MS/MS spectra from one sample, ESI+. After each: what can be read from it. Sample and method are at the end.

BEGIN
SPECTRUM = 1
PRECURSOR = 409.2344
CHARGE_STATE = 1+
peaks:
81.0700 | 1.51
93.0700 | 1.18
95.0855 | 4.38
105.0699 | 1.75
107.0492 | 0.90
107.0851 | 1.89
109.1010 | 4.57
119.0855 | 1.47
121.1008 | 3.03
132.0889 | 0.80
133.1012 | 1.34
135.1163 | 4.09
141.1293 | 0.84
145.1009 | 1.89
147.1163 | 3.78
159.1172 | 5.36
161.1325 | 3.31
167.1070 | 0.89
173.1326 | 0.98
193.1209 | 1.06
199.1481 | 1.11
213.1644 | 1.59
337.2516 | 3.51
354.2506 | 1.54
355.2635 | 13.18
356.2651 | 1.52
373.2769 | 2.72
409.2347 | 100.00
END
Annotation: Best ion formula, uncertain: C24H34NaO4+. RT 4.8 min.
Assigned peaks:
  409.2347 C24H34NaO4+ (precursor)
  213.1644 C16H21+
  199.1481 C15H19+
  193.1209 C10H18NaO2+
  173.1326 C13H17+
  167.1070 C10H15O2+
  161.1325 C12H17+
  159.1172 C12H15+
  147.1163 C11H15+
  145.1009 C11H13+
  135.1163 C10H15+
  133.1012 C10H13+
  121.1008 C9H13+
  119.0855 C9H11+
  109.1010 C8H13+
  107.0851 C8H11+
  107.0492 C7H7O+
  105.0699 C8H9+
  95.0855 C7H11+
  93.0700 C7H9+
  81.0700 C6H9+

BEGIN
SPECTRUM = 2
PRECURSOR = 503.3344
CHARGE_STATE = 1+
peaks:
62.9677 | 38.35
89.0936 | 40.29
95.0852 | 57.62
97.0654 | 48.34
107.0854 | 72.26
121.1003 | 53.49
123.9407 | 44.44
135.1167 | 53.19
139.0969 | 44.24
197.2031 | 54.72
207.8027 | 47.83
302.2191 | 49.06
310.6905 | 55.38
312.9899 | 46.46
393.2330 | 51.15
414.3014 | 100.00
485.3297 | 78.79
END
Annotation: Best ion formula, uncertain: C28H48NaO6+. This scan alone may not settle the call. RT 5.1 min.

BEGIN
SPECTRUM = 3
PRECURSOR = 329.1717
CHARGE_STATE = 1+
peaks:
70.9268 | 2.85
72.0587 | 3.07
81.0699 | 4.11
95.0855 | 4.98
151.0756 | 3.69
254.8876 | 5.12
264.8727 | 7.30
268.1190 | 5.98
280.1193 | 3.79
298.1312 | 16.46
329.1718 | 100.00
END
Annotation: Best ion formula, uncertain: C18H26NaO4+. This scan alone may not settle the call. RT 5.1 min.

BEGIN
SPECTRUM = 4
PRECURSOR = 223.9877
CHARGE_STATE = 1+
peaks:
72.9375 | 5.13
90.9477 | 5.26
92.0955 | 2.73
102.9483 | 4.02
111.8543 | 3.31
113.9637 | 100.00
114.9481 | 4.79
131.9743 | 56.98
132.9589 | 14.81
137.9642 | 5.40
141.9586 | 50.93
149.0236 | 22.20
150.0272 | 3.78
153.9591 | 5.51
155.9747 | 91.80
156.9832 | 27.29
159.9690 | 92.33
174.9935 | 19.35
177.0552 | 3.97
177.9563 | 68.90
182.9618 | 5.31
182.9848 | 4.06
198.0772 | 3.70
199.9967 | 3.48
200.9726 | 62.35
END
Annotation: Reads as inorganic or metal-containing ion. RT 4.9 min.

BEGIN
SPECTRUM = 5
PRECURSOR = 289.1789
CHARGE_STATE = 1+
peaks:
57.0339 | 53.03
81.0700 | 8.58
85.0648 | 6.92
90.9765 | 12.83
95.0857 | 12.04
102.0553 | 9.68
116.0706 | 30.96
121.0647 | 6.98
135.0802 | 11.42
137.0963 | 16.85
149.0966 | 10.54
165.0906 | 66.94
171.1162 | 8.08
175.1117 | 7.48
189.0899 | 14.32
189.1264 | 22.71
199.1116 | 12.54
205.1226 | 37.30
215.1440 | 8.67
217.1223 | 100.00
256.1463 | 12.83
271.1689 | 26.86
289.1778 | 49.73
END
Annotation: Best ion formula, uncertain: C18H25O3+. RT 5.1 min.
Assigned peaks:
  289.1778 C18H25O3+ (precursor)
  271.1689 C18H23O2+ loss of H2O
  256.1463 C17H20O2+•
  217.1223 C14H17O2+ loss of C4H8O
  215.1440 C15H19O+ loss of C3H6O2
  205.1226 C13H17O2+ loss of C5H8O
  199.1116 C14H15O+ loss of C4H10O2
  189.1264 C13H17O+
  175.1117 C12H15O+
  171.1162 C13H15+
  165.0906 C10H13O2+
  149.0966 C10H13O+
  137.0963 C9H13O+
  135.0802 C9H11O+
  121.0647 C8H9O+
  95.0857 C7H11+
  85.0648 C5H9O+
  81.0700 C6H9+
  57.0339 C3H5O+

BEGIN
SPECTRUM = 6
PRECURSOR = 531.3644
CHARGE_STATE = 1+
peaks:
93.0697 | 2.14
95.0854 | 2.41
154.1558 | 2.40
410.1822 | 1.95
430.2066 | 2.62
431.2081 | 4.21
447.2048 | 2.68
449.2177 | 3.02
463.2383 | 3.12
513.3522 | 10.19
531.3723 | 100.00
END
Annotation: Precursor loses H2O to 513.3522. Low-mass fragments fit 95.0854 C7H11+, 93.0697 C7H9+. No confident formula. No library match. RT 5.0 min.

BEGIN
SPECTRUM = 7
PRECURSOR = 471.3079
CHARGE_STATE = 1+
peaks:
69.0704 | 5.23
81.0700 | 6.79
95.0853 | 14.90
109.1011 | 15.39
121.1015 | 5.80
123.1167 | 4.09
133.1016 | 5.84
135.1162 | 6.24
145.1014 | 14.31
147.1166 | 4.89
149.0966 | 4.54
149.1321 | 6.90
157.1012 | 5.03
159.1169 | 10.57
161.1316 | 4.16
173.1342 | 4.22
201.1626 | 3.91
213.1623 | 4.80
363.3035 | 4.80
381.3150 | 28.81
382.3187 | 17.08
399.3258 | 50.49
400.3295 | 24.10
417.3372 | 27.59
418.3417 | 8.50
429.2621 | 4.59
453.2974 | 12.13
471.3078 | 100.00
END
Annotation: C27H44NaO5+; most likely C27H44O5 as [M+Na]+. No structure assigned. RT 5.0 min.
Ranked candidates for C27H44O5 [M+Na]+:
  7% C=CCOC(=O)CCC(C)C1CCC2C3C(O)CC4CC(O)CCC4(C)C3CC(O)C12C
  6% CC(=CCCC(C)C1CCC2C3C(O)CC4CC(O)CCC4(C)C3CC(O)C12C)C(=O)O
  87% none of these
Assigned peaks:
  471.3078 C27H44NaO5+ (precursor)
  453.2974 C27H42NaO4+ loss of H2O
  429.2621 C24H38NaO5+ loss of C3H6
  382.3187 C25H43NaO+•
  161.1316 C12H17+
  159.1169 C12H15+
  157.1012 C12H13+
  149.1321 C11H17+
  149.0966 C10H13O+
  147.1166 C11H15+
  145.1014 C11H13+
  135.1162 C10H15+
  133.1016 C10H13+
  123.1167 C9H15+
  121.1015 C9H13+
  109.1011 C8H13+
  95.0853 C7H11+
  81.0700 C6H9+
  69.0704 C5H9+

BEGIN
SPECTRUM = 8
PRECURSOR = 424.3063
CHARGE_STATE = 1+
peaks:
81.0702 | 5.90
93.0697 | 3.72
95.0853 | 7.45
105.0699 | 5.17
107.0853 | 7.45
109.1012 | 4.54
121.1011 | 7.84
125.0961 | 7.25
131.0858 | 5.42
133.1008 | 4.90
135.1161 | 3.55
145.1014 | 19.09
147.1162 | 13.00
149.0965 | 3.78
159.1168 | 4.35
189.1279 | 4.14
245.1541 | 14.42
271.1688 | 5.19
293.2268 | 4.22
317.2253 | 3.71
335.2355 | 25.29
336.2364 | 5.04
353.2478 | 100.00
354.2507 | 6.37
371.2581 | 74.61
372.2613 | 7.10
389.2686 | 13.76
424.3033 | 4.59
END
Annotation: Likely CC(CCC(=O)O)C1CCC2C3C(=O)C(O)C4CC(O)CCC4(C)C3CCC12C or a close isomer (C24H38O5, [M+NH4]+). RT 4.8 min.
Ranked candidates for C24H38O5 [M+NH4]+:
  14% CC(CCC(=O)O)C1CCC2C3C(=O)C(O)C4CC(O)CCC4(C)C3CCC12C
  86% none of these
Assigned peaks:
  424.3033 C24H42NO5+ (precursor)
  389.2686 C24H37O4+ loss of H2O + NH3
  371.2581 C24H35O3+ loss of 2 H2O + NH3
  353.2478 C24H33O2+ loss of H9NO3
  335.2355 C24H31O+ loss of H11NO4
  293.2268 C22H29+
  189.1279 C13H17O+
  159.1168 C12H15+
  147.1162 C11H15+
  145.1014 C11H13+
  133.1008 C10H13+
  131.0858 C10H11+
  125.0961 C8H13O+
  121.1011 C9H13+
  109.1012 C8H13+
  107.0853 C8H11+
  105.0699 C8H9+
  95.0853 C7H11+
  81.0702 C6H9+

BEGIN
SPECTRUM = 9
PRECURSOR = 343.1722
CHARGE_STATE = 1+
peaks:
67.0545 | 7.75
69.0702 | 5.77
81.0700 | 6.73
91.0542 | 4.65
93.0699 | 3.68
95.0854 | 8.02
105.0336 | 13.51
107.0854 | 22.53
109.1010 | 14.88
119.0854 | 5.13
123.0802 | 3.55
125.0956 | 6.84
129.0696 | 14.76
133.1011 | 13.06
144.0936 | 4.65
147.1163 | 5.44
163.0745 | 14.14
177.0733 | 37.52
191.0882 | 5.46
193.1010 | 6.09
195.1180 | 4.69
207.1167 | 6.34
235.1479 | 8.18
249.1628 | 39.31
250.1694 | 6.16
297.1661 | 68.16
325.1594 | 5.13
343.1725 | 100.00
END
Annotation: Best ion formula, uncertain: C21H27O2S+. RT 4.9 min.
Assigned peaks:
  343.1725 C21H27O2S+ (precursor)
  297.1661 C20H25S+ loss of CH2O2
  249.1628 C19H21+ loss of C2H6O2S
  235.1479 C18H19+
  207.1167 C16H15+
  195.1180 C15H15+
  193.1010 C15H13+
  191.0882 C12H15S+
  177.0733 C11H13S+
  163.0745 C10H11O2+
  147.1163 C11H15+
  133.1011 C10H13+
  129.0696 C10H9+
  125.0956 C8H13O+
  123.0802 C8H11O+
  119.0854 C9H11+
  109.1010 C8H13+
  107.0854 C8H11+
  105.0336 C7H5O+
  95.0854 C7H11+
  93.0699 C7H9+
  91.0542 C7H7+
  81.0700 C6H9+
  69.0702 C5H9+
  67.0545 C5H7+

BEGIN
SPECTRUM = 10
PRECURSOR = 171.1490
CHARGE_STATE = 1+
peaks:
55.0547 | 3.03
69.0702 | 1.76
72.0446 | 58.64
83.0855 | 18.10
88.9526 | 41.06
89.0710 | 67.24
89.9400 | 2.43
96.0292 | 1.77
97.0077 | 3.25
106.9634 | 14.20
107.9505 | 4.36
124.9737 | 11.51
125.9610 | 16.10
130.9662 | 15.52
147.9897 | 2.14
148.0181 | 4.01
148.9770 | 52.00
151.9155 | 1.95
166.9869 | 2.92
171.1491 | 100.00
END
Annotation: Composition C9H19N2O+; not identified further. RT 4.8 min.

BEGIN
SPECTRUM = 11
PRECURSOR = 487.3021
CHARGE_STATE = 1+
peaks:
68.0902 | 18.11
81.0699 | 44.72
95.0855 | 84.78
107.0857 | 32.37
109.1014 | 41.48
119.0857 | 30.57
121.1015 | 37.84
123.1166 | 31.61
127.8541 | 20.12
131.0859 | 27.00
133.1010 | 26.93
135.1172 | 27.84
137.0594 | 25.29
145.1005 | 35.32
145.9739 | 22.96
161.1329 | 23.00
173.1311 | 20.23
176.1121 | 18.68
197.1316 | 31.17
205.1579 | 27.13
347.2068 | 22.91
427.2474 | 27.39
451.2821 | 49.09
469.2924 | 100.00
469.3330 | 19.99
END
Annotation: Precursor loses H2O to 469.2924, 2 H2O to 451.2821. Candidate ion formulas, none certain: C24H43N2O8+ (92% of fragment height); C27H44NaO6+ (92% of fragment height). If right, neutral C24H42N2O8, [M+H]+. Assuming C24H43N2O8+: main product ions: 469.2924 C24H41N2O7+, 451.2821 C24H39N2O6+, 347.2068 C17H31O7+, 205.1579 C14H21O+, 197.1316 C15H17+, 161.1329 C12H17+, 145.1005 C11H13+, 137.0594 C8H9O2+, 135.1172 C10H15+, 133.1010 C10H13+, 131.0859 C10H11+, 123.1166 C9H15+, 121.1015 C9H13+, 119.0857 C9H11+, 109.1014 C8H13+, 107.0857 C8H11+, 95.0855 C7H11+, 81.0699 C6H9+. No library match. RT 4.9 min.

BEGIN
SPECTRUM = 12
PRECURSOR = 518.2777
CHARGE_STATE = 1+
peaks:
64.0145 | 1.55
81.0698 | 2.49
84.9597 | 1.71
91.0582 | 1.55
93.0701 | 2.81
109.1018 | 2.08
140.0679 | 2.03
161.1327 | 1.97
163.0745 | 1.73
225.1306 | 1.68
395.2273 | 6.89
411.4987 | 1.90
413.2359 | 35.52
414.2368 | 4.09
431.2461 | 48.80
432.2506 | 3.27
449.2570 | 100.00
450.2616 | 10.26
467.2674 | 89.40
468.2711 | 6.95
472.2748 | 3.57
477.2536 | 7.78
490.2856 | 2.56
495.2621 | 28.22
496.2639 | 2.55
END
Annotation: Candidate ion formulas, none certain: C25H44NO8S+ (82% of fragment height). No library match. RT 5.0 min.

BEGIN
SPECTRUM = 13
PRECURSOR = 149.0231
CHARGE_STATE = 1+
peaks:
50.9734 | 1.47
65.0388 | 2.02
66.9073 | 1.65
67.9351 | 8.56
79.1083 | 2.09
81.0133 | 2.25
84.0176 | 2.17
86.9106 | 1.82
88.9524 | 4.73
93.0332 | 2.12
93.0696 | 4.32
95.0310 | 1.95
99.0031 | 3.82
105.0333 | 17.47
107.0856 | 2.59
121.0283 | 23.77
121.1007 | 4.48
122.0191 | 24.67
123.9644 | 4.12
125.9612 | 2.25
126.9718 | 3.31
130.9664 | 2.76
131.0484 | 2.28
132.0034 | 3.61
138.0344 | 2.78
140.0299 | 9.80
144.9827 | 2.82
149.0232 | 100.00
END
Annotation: Composition C8H5O3+; not identified further. This scan alone may not settle the call. RT 4.9 min.

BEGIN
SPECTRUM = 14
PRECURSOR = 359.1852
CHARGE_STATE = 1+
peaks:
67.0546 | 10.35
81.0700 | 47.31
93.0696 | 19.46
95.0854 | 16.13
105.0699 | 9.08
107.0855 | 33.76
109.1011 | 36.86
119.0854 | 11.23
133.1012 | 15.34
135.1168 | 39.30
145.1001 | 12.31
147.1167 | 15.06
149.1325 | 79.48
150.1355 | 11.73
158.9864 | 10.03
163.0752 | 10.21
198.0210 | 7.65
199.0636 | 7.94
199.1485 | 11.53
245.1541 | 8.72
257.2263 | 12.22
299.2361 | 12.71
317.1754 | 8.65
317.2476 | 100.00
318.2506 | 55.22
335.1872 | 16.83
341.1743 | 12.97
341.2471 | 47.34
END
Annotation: Best ion formula, uncertain: C21H27O5+. This scan alone may not settle the call. RT 4.9 min.
Assigned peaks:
  341.1743 C21H25O4+ loss of H2O
  317.1754 C19H25O4+ loss of C2H2O
  245.1541 C16H21O2+
  199.1485 C15H19+
  163.0752 C10H11O2+
  149.1325 C11H17+
  147.1167 C11H15+
  135.1168 C10H15+
  133.1012 C10H13+
  119.0854 C9H11+
  109.1011 C8H13+
  107.0855 C8H11+
  105.0699 C8H9+
  95.0854 C7H11+
  93.0696 C7H9+
  81.0700 C6H9+
  67.0546 C5H7+

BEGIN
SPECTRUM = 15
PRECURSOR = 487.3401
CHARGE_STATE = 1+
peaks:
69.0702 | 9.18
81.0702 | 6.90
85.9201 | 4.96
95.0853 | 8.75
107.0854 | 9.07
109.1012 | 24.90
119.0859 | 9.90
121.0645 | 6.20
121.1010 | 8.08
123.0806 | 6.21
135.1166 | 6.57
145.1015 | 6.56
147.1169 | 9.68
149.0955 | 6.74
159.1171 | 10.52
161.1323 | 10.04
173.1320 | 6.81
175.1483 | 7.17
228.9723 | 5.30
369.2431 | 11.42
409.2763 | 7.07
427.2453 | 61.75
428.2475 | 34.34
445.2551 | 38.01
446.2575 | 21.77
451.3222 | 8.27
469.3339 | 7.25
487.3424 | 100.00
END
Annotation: Composition C30H47O5+; not identified further. This scan alone may not settle the call. RT 4.8 min.
Assigned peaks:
  487.3424 C30H47O5+ (precursor)
  469.3339 C30H45O4+ loss of H2O
  451.3222 C30H43O3+ loss of 2 H2O
  369.2431 C24H33O3+
  175.1483 C13H19+
  173.1320 C13H17+
  161.1323 C12H17+
  159.1171 C12H15+
  149.0955 C10H13O+
  147.1169 C11H15+
  145.1015 C11H13+
  135.1166 C10H15+
  123.0806 C8H11O+
  121.1010 C9H13+
  121.0645 C8H9O+
  119.0859 C9H11+
  109.1012 C8H13+
  107.0854 C8H11+
  95.0853 C7H11+
  81.0702 C6H9+
  69.0702 C5H9+

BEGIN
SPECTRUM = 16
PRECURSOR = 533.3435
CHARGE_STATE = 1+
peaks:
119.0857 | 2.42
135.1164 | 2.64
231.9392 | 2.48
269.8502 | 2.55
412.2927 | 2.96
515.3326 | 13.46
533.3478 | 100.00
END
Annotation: Best ion formula, uncertain: C29H50NaO7+. This scan alone may not settle the call. RT 4.9 min.
Assigned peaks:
  533.3478 C29H50NaO7+ (precursor)
  515.3326 C29H48NaO6+ loss of H2O
  412.2927 C25H41NaO3+•
  135.1164 C10H15+
  119.0857 C9H11+

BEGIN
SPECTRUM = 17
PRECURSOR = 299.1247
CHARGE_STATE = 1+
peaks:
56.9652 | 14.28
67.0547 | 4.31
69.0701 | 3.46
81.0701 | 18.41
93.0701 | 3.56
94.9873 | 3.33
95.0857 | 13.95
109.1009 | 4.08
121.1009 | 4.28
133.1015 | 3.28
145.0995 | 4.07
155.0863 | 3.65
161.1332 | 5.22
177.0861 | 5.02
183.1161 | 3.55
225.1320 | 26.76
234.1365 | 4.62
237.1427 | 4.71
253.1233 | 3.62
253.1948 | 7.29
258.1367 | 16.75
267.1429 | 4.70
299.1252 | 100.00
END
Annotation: Composition C16H20NaO4+; not identified further. Another ion of the same compound would help confirm this. RT 5.0 min.

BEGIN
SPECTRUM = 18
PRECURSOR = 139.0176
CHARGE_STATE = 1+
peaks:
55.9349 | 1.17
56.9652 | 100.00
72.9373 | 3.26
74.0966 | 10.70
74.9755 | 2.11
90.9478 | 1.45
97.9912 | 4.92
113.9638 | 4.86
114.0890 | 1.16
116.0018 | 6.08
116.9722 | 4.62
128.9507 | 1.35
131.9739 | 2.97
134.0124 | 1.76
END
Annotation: Reads as inorganic or metal-containing ion. RT 4.9 min.

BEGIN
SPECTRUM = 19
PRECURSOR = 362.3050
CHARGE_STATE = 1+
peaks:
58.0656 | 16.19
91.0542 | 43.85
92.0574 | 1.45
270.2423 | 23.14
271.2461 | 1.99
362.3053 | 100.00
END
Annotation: Likely C[N+](C)(CCCCCCCCCCCCCC(=O)O)Cc1ccccc1 or a close isomer (C23H40NO2, [M]+). Likely class: Benzene and substituted derivatives. RT 5.0 min.
Ranked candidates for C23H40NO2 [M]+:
  77% C[N+](C)(CCCCCCCCCCCCCC(=O)O)Cc1ccccc1
  23% none of these
Assigned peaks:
  362.3053 C23H40NO2+ (precursor)
  270.2423 C16H32NO2+ loss of C7H8
  91.0542 C7H7+
  58.0656 C3H8N+

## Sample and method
Species: Rattus norvegicus
Instrument: maXis
Preparation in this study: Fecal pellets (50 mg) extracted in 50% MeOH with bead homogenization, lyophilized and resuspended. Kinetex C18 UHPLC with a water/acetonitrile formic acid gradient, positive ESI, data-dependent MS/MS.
Material: feces
Method: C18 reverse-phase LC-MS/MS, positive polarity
Study: MJ2.1 Metaboloties - C18-LC-MS/MS - Positive polarity
Accession: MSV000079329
